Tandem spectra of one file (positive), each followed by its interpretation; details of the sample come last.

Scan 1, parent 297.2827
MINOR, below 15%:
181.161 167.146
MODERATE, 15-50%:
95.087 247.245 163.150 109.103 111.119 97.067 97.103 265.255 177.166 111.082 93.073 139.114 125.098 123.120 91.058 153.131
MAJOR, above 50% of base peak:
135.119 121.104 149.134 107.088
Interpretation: Neutral losses: CH4O to 265.255. Low-mass fragments fit 109.103 C8H13+, 97.103 C7H13+, 95.087 C7H11+. Retention 719 s.

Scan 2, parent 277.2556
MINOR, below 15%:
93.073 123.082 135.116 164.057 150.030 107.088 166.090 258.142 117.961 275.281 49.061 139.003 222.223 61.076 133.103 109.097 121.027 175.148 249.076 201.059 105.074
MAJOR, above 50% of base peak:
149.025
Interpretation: Low-mass fragments fit 123.082 C8H11O+, 61.076 C2H9N2+. Retention 710 s.

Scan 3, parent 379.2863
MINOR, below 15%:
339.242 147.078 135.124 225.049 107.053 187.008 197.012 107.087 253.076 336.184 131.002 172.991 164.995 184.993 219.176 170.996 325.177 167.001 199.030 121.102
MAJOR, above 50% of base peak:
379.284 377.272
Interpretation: Tentative composition C23H39O4+. This scan alone may not settle the call. Retention 713 s.

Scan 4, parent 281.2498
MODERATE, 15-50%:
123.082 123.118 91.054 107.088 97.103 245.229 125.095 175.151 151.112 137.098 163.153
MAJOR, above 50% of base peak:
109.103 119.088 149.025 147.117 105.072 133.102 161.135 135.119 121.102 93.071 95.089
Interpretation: The ion is C18H33O2+. This scan alone may not settle the call. Retention 716 s.
Peaks:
m/z 91.054 C7H7+
m/z 93.071 C7H9+
m/z 97.103 C7H13+
m/z 109.103 C8H13+
m/z 121.102 C9H13+
m/z 123.082 C8H11O+
m/z 123.118 C9H15+
m/z 125.095 C8H13O+
m/z 133.102 C10H13+
m/z 135.119 C10H15+
m/z 137.098 C9H13O+
m/z 147.117 C11H15+
m/z 151.112 C10H15O+
m/z 245.229 C18H29+ loss of 2 H2O

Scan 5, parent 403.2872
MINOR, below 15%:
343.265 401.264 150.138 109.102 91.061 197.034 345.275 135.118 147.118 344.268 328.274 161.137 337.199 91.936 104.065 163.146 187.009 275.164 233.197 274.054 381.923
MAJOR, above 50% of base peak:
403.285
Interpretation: Tentative composition C25H39O4+. This scan alone may not settle the call. Retention 716 s.

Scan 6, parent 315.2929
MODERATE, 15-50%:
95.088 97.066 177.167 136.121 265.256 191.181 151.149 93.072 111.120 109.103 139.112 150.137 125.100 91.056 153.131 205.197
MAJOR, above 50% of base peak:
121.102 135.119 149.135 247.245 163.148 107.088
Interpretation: Low-mass fragments fit 109.103 C8H13+. Retention 721 s.

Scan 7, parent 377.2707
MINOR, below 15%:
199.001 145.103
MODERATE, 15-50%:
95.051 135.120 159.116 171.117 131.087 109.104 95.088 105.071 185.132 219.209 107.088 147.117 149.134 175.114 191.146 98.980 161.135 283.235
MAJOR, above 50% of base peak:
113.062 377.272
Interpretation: Low-mass fragments fit 149.134 C11H17+, 113.062 C6H9O2+. Retention 709 s.

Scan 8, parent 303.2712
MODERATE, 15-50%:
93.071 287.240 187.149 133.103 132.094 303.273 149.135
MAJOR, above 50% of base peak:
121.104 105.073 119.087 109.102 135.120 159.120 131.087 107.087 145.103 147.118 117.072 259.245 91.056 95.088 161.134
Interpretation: Tentative composition C21H35O+. This scan alone may not settle the call. Retention 715 s.
Peaks:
m/z 91.056 C7H7+
m/z 93.071 C7H9+
m/z 107.087 C8H11+
m/z 109.102 C8H13+
m/z 117.072 C9H9+
m/z 119.087 C9H11+
m/z 131.087 C10H11+
m/z 133.103 C10H13+
m/z 145.103 C11H13+
m/z 147.118 C11H15+
m/z 161.134 C12H17+
m/z 187.149 C14H19+
m/z 259.245 C19H31+ loss of C2H4O
m/z 287.240 C20H31O+ loss of CH4

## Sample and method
Source: Homo sapiens
MS platform: maXis
Study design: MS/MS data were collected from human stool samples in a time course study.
Material: stool
Method: maXis instrument, MS/MS
Project: Human Stool Study from Human Stool
